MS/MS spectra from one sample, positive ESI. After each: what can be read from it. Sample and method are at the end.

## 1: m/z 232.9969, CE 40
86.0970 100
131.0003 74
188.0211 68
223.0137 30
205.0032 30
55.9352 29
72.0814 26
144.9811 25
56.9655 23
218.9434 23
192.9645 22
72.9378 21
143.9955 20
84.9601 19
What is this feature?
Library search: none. No formula scored well. The spectrum may be mixed. RT = 3.3 min

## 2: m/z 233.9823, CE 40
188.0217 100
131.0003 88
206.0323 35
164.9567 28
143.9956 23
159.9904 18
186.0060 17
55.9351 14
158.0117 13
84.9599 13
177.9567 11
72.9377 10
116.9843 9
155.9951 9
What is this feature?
Likely inorganic or metal-containing ion. This scan alone may not settle the call. The spectrum may be mixed. RT = 3.3 min

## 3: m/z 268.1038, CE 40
136.0615 100 C5H6N5+ protonated adenine
268.1040 14 C10H14N5O4+ precursor
Identity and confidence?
[M+H]+ of C10H13N5O4, probably Adenosine, Nc1ncnc2c1ncn2C1OC(CO)C(O)C1O. RT = 3.3 min.
Chance of each structure for C10H13N5O4 [M+H]+: Adenosine, Nc1ncnc2c1ncn2C1OC(CO)C(O)C1O (0.75); other (0.25)

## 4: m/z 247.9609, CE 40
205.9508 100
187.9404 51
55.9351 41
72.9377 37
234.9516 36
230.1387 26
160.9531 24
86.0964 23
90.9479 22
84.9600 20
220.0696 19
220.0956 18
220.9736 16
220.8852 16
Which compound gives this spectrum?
Likely inorganic or metal-containing ion. The spectrum may be mixed. RT = 3.3 min

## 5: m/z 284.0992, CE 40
152.0567 100 C5H6N5O+
135.0301 4
Identity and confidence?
Likely formula C10H13N5O5 ([M+H]+, ion C10H14N5O5+). This ion alone may not settle the call. RT = 3.3 min

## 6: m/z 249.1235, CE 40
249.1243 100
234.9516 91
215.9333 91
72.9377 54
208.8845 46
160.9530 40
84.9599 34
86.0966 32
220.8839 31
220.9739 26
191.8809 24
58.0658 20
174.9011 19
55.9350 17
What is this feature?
Likely inorganic or metal-containing ion. The spectrum may be mixed. RT = 3.3 min

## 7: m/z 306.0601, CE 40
174.0387 100
300.9716 33
234.9893 28
98.0603 15 C5H8NO+
55.9351 15
72.9379 11
176.0658 9
303.9882 8
67.0546 8 C5H7+
232.0020 7
216.9827 7
55.0550 7 C4H7+
287.9067 6
81.0704 6 C6H9+
What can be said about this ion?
Ion formula probably C10H13KN5O4+. This ion alone may not settle the call. The spectrum may be mixed. RT = 3.3 min

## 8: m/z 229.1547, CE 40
229.1546 100 C11H21N2O3+ precursor
142.0863 23 C7H12NO2+ loss of C4H9NO
70.0658 15 C4H8N+ pyrrolinium (proline/pyrrolidine immonium)
60.0815 3 C3H10N+ protonated trimethylamine
58.0659 3 C3H8N+
124.0758 2 C7H10NO+
114.0552 2 C5H8NO2+
170.0814 1 C8H12NO3+ loss of C3H9N
Best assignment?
[M]+ of C11H21N2O3, probably Tmap, CC(C(=O)N1CCCC1C(=O)[O-])[N+](C)(C)C. RT = 3.3 min.
Chance of each structure for C11H20N2O3 [M]+: Tmap, CC(C(=O)N1CCCC1C(=O)[O-])[N+](C)(C)C (0.71); other (0.29)

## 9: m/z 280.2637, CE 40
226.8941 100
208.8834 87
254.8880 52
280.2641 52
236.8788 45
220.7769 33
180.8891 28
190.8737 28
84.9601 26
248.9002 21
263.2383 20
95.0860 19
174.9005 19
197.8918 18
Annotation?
Ion formula probably C18H34NO+. This spectrum alone may not be enough to confirm it. Much of the strong signal is not assigned to this ion. The spectrum may be mixed. RT = 3.3 min

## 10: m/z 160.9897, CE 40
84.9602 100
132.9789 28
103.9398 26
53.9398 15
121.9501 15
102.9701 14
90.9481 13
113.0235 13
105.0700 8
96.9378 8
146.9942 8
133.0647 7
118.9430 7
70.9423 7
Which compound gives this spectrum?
Likely inorganic or metal-containing ion. The spectrum may be mixed. RT = 3.3 min

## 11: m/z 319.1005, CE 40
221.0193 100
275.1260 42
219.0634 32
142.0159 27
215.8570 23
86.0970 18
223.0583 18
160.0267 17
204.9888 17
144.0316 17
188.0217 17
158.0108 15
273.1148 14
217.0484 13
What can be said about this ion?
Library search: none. No formula scored well. Fragments with one fitting formula: 86.0970 C5H12N+. Possible markers: 86.0970 (leucine or isoleucine immonium). The spectrum may be mixed. RT = 3.3 min

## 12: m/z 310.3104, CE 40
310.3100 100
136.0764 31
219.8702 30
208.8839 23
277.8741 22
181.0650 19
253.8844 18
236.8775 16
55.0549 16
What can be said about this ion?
Ion formula probably C20H40NO+. RT = 3.3 min

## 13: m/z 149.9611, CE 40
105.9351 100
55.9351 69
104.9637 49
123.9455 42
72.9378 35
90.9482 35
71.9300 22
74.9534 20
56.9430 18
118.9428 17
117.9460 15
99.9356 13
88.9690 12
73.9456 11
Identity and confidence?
Likely inorganic or metal-containing ion. RT = 3.3 min

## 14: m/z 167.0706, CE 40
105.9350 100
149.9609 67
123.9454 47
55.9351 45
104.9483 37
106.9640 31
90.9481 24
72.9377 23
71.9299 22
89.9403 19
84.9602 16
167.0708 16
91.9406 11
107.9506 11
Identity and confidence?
Likely inorganic or metal-containing ion. The spectrum may be mixed. RT = 3.3 min

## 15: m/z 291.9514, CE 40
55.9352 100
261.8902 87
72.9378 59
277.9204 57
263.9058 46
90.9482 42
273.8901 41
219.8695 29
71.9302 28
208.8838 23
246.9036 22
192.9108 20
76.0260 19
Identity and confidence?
Likely inorganic or metal-containing ion. RT = 3.3 min

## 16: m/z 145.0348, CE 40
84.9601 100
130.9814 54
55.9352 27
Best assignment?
Likely inorganic or metal-containing ion. This scan alone may not settle the call. The spectrum may be mixed. RT = 3.3 min

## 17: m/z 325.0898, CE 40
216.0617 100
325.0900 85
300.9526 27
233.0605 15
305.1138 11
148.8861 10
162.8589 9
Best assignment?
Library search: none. Candidate ion formulas, none certain: C19H17O3S+ 0.15. RT = 3.3 min

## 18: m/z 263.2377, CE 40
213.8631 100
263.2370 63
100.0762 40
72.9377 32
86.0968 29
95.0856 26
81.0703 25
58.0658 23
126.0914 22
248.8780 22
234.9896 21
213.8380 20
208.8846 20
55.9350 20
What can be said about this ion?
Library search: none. No formula scored well. Fragments with one fitting formula: 95.0856 C7H11+, 81.0703 C6H9+, 58.0658 C3H8N+. The spectrum may be mixed. RT = 3.3 min

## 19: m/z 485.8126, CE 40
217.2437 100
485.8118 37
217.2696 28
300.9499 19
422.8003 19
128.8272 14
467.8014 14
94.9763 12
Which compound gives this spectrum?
Likely inorganic or metal-containing ion. This scan alone may not settle the call. RT = 3.3 min

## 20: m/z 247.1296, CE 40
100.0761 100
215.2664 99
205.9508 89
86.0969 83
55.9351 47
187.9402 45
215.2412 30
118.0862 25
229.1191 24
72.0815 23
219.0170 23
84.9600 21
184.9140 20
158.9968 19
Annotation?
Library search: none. No formula scored well. Fragments with one fitting formula: 118.0862 C5H12NO2+, 100.0761 C5H10NO+, 86.0969 C5H12N+, 72.0815 C4H10N+. Possible markers: 86.0969 (leucine or isoleucine immonium). The spectrum may be mixed. RT = 3.3 min

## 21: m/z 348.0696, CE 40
136.0618 100 C5H6N5+
215.2379 29
215.2758 13
348.0716 12 C10H15N5O7P+ precursor
300.9501 10
97.0282 8 C5H5O2+
206.8654 7
215.1969 7
127.0298 6
What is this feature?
[M+H]+ of C10H14N5O7P; best candidate, uncertain: adenosine 5'-monophosphate, Nc1ncnc2c1ncn2C1OC(COP(=O)(O)O)C(O)C1O. RT = 3.3 min.
Chance of each structure for C10H14N5O7P [M+H]+: adenosine 5'-monophosphate, Nc1ncnc2c1ncn2C1OC(COP(=O)(O)O)C(O)C1O (0.61); other (0.39)

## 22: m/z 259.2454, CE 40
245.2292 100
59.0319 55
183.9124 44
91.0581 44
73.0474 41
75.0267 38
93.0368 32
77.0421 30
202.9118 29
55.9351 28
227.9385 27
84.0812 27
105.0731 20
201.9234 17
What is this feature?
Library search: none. No formula scored well. RT = 3.4 min

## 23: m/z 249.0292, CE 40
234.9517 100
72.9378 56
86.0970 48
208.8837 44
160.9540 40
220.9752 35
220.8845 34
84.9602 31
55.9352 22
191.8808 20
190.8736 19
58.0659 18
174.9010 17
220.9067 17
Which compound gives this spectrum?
Likely inorganic or metal-containing ion. The spectrum may be mixed. RT = 3.4 min

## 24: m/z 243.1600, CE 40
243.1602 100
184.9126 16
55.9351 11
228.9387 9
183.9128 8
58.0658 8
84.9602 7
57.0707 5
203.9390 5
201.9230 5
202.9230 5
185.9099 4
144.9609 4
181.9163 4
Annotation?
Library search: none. No formula scored well. Fragments with one fitting formula: 58.0658 C3H8N+, 57.0707 C4H9+. The spectrum may be mixed. RT = 3.4 min

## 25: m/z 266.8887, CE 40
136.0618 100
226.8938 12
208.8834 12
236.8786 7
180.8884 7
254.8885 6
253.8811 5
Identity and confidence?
Likely inorganic or metal-containing ion. The spectrum may be mixed. RT = 3.4 min

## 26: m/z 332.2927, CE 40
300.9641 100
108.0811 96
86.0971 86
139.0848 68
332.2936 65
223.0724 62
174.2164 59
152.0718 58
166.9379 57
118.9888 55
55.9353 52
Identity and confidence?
Ion formula probably C20H39NNaO+. This ion alone may not settle the call. Much of the strong signal is not assigned to this ion. The spectrum may be mixed. RT = 3.4 min

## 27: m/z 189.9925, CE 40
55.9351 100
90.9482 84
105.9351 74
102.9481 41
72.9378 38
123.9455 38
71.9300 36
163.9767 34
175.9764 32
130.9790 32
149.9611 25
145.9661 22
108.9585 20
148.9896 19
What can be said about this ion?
Likely inorganic or metal-containing ion. RT = 3.4 min

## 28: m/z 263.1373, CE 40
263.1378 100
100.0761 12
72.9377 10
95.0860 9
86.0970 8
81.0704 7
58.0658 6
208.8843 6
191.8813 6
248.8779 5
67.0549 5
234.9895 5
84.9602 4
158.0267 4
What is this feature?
Ion formula C12H20N2NaO3+; adduct and structure open. This ion alone may not settle the call. The spectrum may be mixed. RT = 3.4 min

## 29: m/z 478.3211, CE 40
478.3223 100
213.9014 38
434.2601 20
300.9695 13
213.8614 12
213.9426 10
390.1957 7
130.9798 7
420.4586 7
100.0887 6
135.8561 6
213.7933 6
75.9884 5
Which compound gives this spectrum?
Ion formula probably C33H40N3+. RT = 3.4 min

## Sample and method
Source: Triticum aestivum
Instrument: Thermo Q Exactive HF-X Orbitrap
Material: grain
Strain: Zhoumai 22
Extract: 80% methanol
Method: positive polarity, C18
This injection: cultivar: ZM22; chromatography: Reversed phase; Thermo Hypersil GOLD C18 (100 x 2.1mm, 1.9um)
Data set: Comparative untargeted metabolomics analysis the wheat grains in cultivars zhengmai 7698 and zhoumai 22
